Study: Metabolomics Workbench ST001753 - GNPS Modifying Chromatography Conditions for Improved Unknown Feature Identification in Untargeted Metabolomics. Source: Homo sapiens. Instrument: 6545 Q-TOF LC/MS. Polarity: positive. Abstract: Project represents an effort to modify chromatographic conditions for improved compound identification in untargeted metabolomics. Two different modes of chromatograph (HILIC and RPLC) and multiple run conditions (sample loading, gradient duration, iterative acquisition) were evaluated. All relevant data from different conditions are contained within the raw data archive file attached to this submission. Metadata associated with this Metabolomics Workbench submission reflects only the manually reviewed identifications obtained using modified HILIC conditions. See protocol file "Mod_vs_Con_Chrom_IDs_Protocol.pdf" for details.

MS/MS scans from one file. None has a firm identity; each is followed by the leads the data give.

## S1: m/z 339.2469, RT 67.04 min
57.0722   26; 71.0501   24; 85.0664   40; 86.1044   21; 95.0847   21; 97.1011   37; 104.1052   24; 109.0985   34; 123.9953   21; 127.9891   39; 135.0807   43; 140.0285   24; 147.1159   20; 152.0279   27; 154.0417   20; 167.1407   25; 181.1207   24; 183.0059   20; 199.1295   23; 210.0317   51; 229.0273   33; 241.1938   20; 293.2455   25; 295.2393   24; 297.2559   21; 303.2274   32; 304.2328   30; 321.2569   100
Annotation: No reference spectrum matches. No confident formula. By mass alone: 97.1011 C7H13+, 71.0501 C4H7O+.

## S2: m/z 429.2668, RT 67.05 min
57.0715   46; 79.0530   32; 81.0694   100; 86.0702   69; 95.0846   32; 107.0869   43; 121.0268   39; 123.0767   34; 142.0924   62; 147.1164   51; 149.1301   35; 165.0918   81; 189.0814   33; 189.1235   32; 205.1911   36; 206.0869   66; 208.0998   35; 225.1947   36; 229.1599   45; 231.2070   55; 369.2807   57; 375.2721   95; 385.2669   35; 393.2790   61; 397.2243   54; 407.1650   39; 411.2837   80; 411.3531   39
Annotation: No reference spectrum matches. No confident formula. By mass alone: 147.1164 C11H15+, 86.0702 C3H8N3+, 81.0694 C6H9+.

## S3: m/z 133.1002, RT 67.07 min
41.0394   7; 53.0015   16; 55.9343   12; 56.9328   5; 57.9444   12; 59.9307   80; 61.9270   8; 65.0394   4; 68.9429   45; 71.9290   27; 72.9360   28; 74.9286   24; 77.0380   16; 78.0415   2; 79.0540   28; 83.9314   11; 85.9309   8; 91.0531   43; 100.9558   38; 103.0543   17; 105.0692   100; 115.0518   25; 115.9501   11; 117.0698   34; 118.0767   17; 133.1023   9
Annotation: Ion formula probably C10H13+. The call may need more than this one scan. Much of the strong signal is not assigned to this ion.

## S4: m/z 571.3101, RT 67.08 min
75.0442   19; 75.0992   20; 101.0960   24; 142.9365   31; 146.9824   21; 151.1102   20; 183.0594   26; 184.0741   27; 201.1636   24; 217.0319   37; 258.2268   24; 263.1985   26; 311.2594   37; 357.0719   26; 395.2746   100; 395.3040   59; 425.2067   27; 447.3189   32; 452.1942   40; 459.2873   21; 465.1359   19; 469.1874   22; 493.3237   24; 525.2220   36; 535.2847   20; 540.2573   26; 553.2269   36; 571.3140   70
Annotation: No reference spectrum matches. No confident formula. Mass differences fit C6H8O6 to 395.2746. By mass alone: 75.0442 C3H7O2+.

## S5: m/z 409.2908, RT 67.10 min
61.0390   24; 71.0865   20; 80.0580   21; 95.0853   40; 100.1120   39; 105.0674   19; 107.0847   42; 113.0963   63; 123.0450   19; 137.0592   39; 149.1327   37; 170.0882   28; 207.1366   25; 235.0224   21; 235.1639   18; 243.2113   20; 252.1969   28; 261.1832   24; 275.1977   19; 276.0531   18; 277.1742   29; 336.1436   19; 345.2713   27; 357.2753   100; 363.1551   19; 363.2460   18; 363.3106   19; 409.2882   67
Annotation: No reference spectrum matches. No confident formula. By mass alone: 149.1327 C11H17+, 123.0450 C7H7O2+, 100.1120 C6H14N+, 95.0853 C7H11+, 71.0865 C5H11+.

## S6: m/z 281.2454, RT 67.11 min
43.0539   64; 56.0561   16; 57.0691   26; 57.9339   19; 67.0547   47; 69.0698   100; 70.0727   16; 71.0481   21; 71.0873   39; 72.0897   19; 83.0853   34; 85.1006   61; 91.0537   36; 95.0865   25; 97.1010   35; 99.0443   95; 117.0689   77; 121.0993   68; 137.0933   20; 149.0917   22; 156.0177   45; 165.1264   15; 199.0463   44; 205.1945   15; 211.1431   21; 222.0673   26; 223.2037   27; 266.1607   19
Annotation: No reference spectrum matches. No confident formula. By mass alone: 97.1010 C7H13+, 85.1006 C6H13+, 83.0853 C6H11+, 69.0698 C5H9+, 67.0547 C5H7+, 57.0691 C4H9+, 43.0539 C3H7+.

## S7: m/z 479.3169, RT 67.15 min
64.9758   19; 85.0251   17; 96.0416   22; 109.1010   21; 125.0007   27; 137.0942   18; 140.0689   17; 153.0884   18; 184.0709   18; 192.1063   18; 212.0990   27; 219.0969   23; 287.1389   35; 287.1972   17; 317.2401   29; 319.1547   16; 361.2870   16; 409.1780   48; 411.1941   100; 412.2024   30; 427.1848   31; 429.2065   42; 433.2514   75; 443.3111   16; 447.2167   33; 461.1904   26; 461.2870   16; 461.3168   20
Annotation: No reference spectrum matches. No confident formula. By mass alone: 109.1010 C8H13+.

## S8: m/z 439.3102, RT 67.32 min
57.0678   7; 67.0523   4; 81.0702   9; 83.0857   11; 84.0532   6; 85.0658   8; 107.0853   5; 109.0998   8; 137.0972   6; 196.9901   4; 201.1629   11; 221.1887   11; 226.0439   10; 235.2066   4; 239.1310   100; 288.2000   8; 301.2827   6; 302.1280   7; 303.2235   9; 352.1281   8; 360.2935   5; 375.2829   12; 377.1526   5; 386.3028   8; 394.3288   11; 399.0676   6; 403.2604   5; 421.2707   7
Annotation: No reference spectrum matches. No confident formula. By mass alone: 85.0658 C5H9O+, 83.0857 C6H11+, 81.0702 C6H9+.
